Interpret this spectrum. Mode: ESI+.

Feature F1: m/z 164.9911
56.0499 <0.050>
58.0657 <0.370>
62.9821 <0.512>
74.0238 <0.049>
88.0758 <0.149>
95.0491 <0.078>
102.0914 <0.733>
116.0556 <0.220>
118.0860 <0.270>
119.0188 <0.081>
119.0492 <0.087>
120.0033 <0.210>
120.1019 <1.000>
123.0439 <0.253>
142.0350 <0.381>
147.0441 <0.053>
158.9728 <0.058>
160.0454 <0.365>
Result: Unassigned. It comes off at 0.2 min.

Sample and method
Source: Mus musculus
Mass spectrometer: Q Exactive
Social defeat: SD
Time: day -1
Treatment: vehicle (borate-buffered saline)
Setting: normal light:dark cycle
Latitude and longitude as deposited: 40.10 N, 107.25 W
Material: feces
Method: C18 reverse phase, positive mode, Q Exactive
Strain: C57BL/6N
Study: ONR Primary - Stool
Keywords: GNPS, stool, sleep, metabolomics
Repository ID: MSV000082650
